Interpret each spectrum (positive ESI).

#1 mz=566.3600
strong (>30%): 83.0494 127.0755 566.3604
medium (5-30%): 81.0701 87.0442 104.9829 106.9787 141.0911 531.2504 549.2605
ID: By mass alone: 141.0911 C8H13O2+, 127.0755 C7H11O2+, 87.0442 C4H7O2+, 83.0494 C5H7O+, 81.0701 C6H9+. It comes off at 398 s.

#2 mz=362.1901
strong (>30%): 136.9550 344.1802 [C19H26N3OS+] 362.1946
medium (5-30%): 117.0911 [C6H13O2+] 135.1018 165.0482 [C8H9N2S+] 299.1209 [C17H19N2OS+] 313.1287 327.0760 345.0874
ID: Tentative composition C19H28N3O2S+. It comes off at 384 s.

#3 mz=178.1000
strong (>30%): 83.0857 [C6H11+] 97.1013 [C7H13+] 125.0963 178.0996 [precursor]
medium (5-30%): 86.0602 [C4H8NO+] 100.1122 [C6H14N+] 105.0700 107.0856 122.0967 142.1228 [C8H16NO+]
ID: [M+H]+ of C8H16ClNO; best candidate, uncertain: 8-chlorooctanamide, NC(=O)CCCCCCCCl. Class: Fatty Acyls. It comes off at 397 s.
Candidates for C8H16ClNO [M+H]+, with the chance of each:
8-chlorooctanamide, NC(=O)CCCCCCCCl 64%
something else 36%

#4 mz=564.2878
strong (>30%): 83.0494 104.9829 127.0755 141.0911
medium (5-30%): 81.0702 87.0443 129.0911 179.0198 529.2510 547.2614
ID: Losses from the precursor: NH3 to 547.2614, H2O + NH3 to 529.2510. By mass alone: 141.0911 C8H13O2+, 129.0911 C7H13O2+, 127.0755 C7H11O2+, 87.0443 C4H7O2+, 83.0494 C5H7O+, 81.0702 C6H9+. It comes off at 388 s.

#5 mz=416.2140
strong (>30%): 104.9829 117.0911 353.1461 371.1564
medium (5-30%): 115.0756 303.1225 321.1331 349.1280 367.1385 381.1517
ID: Losses from the precursor: C2H7N to 371.1564. By mass alone: 117.0911 C6H13O2+, 115.0756 C6H11O2+. It comes off at 387 s.

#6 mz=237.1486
strong (>30%): 237.1480 [precursor]
medium (5-30%): 131.0857 [C10H11+] 135.0806 [C9H11O+] 159.1170 [C12H15+] 163.0755 [C10H11O2+] 177.0912 [C11H13O2+] 177.1260 181.0863 [C10H13O3+] 205.1346 219.1383 [C14H19O2+]
ID: C14H21O3+; most likely C14H20O3 as [M+H]+. No structure assigned. It comes off at 398 s.

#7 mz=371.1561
strong (>30%): 104.9829
medium (5-30%): 89.0057 [C3H5OS+] 115.0755 [C6H11O2+] 117.0911 [C6H13O2+] 122.9934 161.0092 179.0197 [C6H11O2S2+] 193.1435 [C9H21O4+] 353.1457 [C15H29O5S2+] 371.1559 [precursor]
ID: C15H31O6S2+; most likely C15H30O6S2 as [M+H]+. No structure assigned. It comes off at 379 s.

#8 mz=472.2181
strong (>30%): 83.0494 [C5H7O+] 87.0442 [C4H7O2+] 113.0598 [C6H9O2+] 155.1068 [C9H15O2+] 437.1812 [C22H29O9+]
medium (5-30%): 117.0548 [C5H9O3+] 359.1492 [C20H23O6+] 377.1595 [C20H25O7+] 405.1538 [C21H25O8+] 423.1651 [C21H27O9+]
ID: C22H34NO10+; most likely C22H30O10 as [M+NH4]+. No structure assigned. It comes off at 390 s.

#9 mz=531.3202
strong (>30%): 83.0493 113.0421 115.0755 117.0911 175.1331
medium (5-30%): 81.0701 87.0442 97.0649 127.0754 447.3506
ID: Tentative formulas, best first: C24H51O10S+ 0.68. Top candidate: [M+H]+ of C24H50O10S. Assuming C24H51O10S+: assigned ions: 175.1331 C9H19O3+, 127.0754 C7H11O2+, 117.0911 C6H13O2+, 115.0755 C6H11O2+, 113.0421 C6H9S+, 97.0649 C6H9O+, 87.0442 C4H7O2+, 83.0493 C5H7O+, 81.0701 C6H9+. It comes off at 384 s.

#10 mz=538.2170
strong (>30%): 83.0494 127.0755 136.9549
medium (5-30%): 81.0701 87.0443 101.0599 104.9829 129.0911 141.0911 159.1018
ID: By mass alone: 159.1018 C8H15O3+, 141.0911 C8H13O2+, 129.0911 C7H13O2+, 127.0755 C7H11O2+, 101.0599 C5H9O2+, 87.0443 C4H7O2+, 83.0494 C5H7O+, 81.0701 C6H9+. It comes off at 397 s.

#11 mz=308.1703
strong (>30%): 87.0443 [C4H7O2+] 101.0599 [C5H9O2+] 119.0705 [C5H11O3+] 155.0705 [C8H11O3+] 173.0812 [C8H13O4+] 205.1074 [C9H17O5+]
medium (5-30%): 187.0968 [C9H15O4+] 191.0917 [C8H15O5+]
weak (<5%): 105.0547 [C4H9O3+]
ID: [M+NH4]+ of C13H22O7; best candidate, uncertain: COC(=O)CC(C)OC(=O)CC(C)OC(=O)CC(C)O. Class: Carboxylic acids and derivatives. It comes off at 374 s.
Candidates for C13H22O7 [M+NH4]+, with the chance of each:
COC(=O)CC(C)OC(=O)CC(C)OC(=O)CC(C)O 51%
something else 49%

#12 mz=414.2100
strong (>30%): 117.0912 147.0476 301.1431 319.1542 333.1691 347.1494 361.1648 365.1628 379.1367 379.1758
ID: By mass alone: 117.0912 C6H13O2+. It comes off at 387 s.

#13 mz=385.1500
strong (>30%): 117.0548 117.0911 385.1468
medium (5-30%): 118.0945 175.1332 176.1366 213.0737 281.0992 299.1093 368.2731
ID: By mass alone: 117.0911 C6H13O2+, 117.0548 C5H9O3+. It comes off at 373 s.

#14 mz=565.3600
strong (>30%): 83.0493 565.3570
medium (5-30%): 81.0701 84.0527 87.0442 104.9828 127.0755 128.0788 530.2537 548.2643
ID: By mass alone: 127.0755 C7H11O2+, 87.0442 C4H7O2+, 83.0493 C5H7O+, 81.0701 C6H9+. It comes off at 394 s.

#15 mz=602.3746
strong (>30%): 89.0598 [C4H9O2+] 99.0441 [C5H7O2+] 133.0860 [C6H13O3+]
medium (5-30%): 81.0702 [C6H9+] 87.0442 [C4H7O2+] 99.0806 [C6H11O+] 143.1074 [C8H15O2+] 177.1126 [C8H17O4+] 347.2080 585.3458
ID: C27H56NO13+; most likely C27H52O13 as [M+NH4]+. No structure assigned. A better scan would help confirm this. It comes off at 403 s.
Candidates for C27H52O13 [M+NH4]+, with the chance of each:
C=CCOCCOCCOCCOCCOCCOCCOCCOCCOCCOCCOCCOC(C)=O 13%
C#CCOCCOCCOCCOCCOCCOCCOCCOCCOCCOCCOCCOCCO 6%
C=CCOCCOCCOCCOCCOCCOCCOCCOCCOCCOCCOCCC(=O)OC 4%
something else 77%

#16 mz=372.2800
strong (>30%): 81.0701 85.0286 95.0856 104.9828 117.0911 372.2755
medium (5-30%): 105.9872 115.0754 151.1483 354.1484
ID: By mass alone: 151.1483 C11H19+, 117.0911 C6H13O2+, 115.0754 C6H11O2+, 95.0856 C7H11+, 85.0286 C4H5O2+, 81.0701 C6H9+. It comes off at 385 s.

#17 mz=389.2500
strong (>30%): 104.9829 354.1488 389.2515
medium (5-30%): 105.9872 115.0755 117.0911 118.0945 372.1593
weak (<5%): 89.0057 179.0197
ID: By mass alone: 117.0911 C6H13O2+, 115.0755 C6H11O2+. It comes off at 382 s.

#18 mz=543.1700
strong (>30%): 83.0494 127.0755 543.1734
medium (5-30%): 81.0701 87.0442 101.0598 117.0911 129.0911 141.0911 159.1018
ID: By mass alone: 159.1018 C8H15O3+, 141.0911 C8H13O2+, 129.0911 C7H13O2+, 127.0755 C7H11O2+, 117.0911 C6H13O2+, 101.0598 C5H9O2+, 87.0442 C4H7O2+, 83.0494 C5H7O+, 81.0701 C6H9+. Tentative formulas, best first: C24H31O14+ 0.27. It comes off at 402 s.

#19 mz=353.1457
strong (>30%): 104.9828
medium (5-30%): 89.0057 [C3H5OS+] 115.0755 [C6H11O2+] 117.0911 [C6H13O2+] 122.9933 [C3H7OS2+] 161.0091 [C6H9OS2+] 179.0197 [C6H11O2S2+] 193.1435 [C9H21O4+] 353.1469 [precursor]
weak (<5%): 175.1332 [C9H19O3+]
ID: Tentative composition C15H29O5S2+. Another ion of the same compound would help confirm this. It comes off at 380 s.

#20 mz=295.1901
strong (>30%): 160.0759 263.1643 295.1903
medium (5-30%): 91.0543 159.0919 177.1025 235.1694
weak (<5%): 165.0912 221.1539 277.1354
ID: Losses from the precursor: CH4O to 263.1643, C2H4O2 to 235.1694. By mass alone: 165.0912 C10H13O2+, 159.0919 C10H11N2+, 91.0543 C7H7+. It comes off at 400 s.

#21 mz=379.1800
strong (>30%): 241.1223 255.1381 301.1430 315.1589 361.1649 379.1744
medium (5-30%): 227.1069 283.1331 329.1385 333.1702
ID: Reads as calcium adduct ion (CaC16H34NO4Cl+). It comes off at 399 s.

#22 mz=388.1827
strong (>30%): 104.9828 117.0911 [C6H13O2+] 353.1457 [C15H29O5S2+]
medium (5-30%): 89.0057 [C3H5OS+] 115.0755 [C6H11O2+] 161.0091 175.1331 [C9H19O3+] 179.0197 [C6H11O2S2+] 193.1436 [C9H21O4+] 371.1562 [C15H31O6S2+]
ID: C15H34NO6S2+; most likely C15H30O6S2 as [M+NH4]+. No structure assigned. It comes off at 388 s.

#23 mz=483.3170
strong (>30%): 83.0494 [C5H7O+] 127.0755 [C7H11O2+]
medium (5-30%): 81.0702 [C6H9+] 87.0442 [C4H7O2+] 101.0598 [C5H9O2+] 109.0650 [C7H9O+] 115.0756 [C6H11O2+] 129.0911 [C7H13O2+] 141.0911 [C8H13O2+] 483.3206 [precursor]
ID: Tentative composition C23H47O10+. It comes off at 387 s.

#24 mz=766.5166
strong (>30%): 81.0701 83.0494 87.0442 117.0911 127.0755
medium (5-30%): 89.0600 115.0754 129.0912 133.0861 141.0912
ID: By mass alone: 141.0912 C8H13O2+, 133.0861 C6H13O3+, 129.0912 C7H13O2+, 127.0755 C7H11O2+, 117.0911 C6H13O2+, 115.0754 C6H11O2+, 89.0600 C4H9O2+, 87.0442 C4H7O2+, 83.0494 C5H7O+, 81.0701 C6H9+. It comes off at 398 s.

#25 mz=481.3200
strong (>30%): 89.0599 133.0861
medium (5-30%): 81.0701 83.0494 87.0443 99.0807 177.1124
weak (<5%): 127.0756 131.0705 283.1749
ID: Tentative formulas, best first: C24H49O7S+ 0.58. Top candidate: [M+H]+ of C24H48O7S. Assuming C24H49O7S+: peaks explained: 283.1749 C12H27O7+, 131.0705 C6H11O3+, 127.0756 C7H11O2+, 99.0807 C6H11O+, 87.0443 C4H7O2+, 83.0494 C5H7O+, 81.0701 C6H9+. It comes off at 373 s.

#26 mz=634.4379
strong (>30%): 83.0494 [C5H7O+] 127.0755 [C7H11O2+]
medium (5-30%): 81.0701 [C6H9+] 87.0442 [C4H7O2+] 101.0599 [C5H9O2+] 115.0756 [C6H11O2+] 117.0911 [C6H13O2+] 129.0912 [C7H13O2+] 141.0911 [C8H13O2+] 617.4103 [C29H61O13+]
ID: C29H64NO13+; most likely C29H60O13 as [M+NH4]+. No structure assigned. It comes off at 388 s.

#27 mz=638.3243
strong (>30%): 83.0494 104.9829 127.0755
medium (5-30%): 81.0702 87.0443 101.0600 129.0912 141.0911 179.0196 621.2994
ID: By mass alone: 141.0911 C8H13O2+, 129.0912 C7H13O2+, 127.0755 C7H11O2+, 101.0600 C5H9O2+, 87.0443 C4H7O2+, 83.0494 C5H7O+, 81.0702 C6H9+. Tentative formulas, best first: C26H56NO12S2+ 0.10. It comes off at 372 s.

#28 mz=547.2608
strong (>30%): 83.0494 [C5H7O+] 87.0442 [C4H7O2+] 89.0599 104.9829 127.0755 [C7H11O2+] 133.0860
medium (5-30%): 81.0701 [C6H9+] 101.0599 [C5H9O2+] 129.0911 [C7H13O2+] 141.0911 [C8H13O2+]
ID: Tentative composition C35H35N2O4+. This spectrum alone may not be enough to confirm it. It comes off at 384 s.
Candidates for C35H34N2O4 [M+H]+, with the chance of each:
O=C(NCCCCCNC(=O)OCC1c2ccccc2-c2ccccc21)OCC1c2ccccc2-c2ccccc21 (in silico) 12%
something else 88%

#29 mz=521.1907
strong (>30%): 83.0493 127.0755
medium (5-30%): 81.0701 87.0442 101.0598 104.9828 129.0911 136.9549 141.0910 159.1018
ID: By mass alone: 159.1018 C8H15O3+, 141.0910 C8H13O2+, 129.0911 C7H13O2+, 127.0755 C7H11O2+, 101.0598 C5H9O2+, 87.0442 C4H7O2+, 83.0493 C5H7O+, 81.0701 C6H9+. It comes off at 402 s.

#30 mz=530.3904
strong (>30%): 83.0494 [C5H7O+] 87.0443 [C4H7O2+] 127.0755 [C7H11O2+]
medium (5-30%): 81.0701 [C6H9+] 99.0442 [C5H7O2+] 101.0600 [C5H9O2+] 117.0910 [C6H13O2+] 129.0912 [C7H13O2+] 141.0913 [C8H13O2+] 485.3332 [C23H49O10+]
ID: C25H56NO10+; most likely C25H52O10 as [M+NH4]+. No structure assigned. It comes off at 372 s.

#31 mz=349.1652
strong (>30%): 133.0650 [C9H9O+] 150.0552
medium (5-30%): 105.0701 [C8H9+] 122.0601 182.0814 243.1378 [C16H19O2+] 285.1492 [C18H21O3+] 303.1597 [C18H23O4+] 331.1547 [C19H23O5+] 349.1652 [precursor]
ID: C19H25O6+; most likely C19H24O6 as [M+H]+. No structure assigned. It comes off at 371 s.

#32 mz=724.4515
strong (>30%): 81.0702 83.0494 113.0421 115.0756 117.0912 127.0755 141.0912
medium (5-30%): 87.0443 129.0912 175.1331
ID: By mass alone: 141.0912 C8H13O2+, 129.0912 C7H13O2+, 127.0755 C7H11O2+, 117.0912 C6H13O2+, 115.0756 C6H11O2+, 87.0443 C4H7O2+, 83.0494 C5H7O+, 81.0702 C6H9+. It comes off at 391 s.

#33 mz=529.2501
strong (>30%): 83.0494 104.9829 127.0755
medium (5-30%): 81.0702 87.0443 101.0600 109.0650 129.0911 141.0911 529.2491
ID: By mass alone: 141.0911 C8H13O2+, 129.0911 C7H13O2+, 127.0755 C7H11O2+, 109.0650 C7H9O+, 101.0600 C5H9O2+, 87.0443 C4H7O2+, 83.0494 C5H7O+, 81.0702 C6H9+. It comes off at 386 s.

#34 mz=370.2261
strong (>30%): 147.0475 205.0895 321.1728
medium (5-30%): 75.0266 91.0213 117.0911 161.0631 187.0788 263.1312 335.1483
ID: By mass alone: 117.0911 C6H13O2+. Tentative formulas, best first: C16H36NO6S+ 0.10. It comes off at 401 s.

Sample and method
Source given for the study: environmental samples
MS platform: Q Exactive
Material: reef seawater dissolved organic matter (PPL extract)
Extract: solid-phase extraction (PPL)
Setting: coral reef, Moorea
Data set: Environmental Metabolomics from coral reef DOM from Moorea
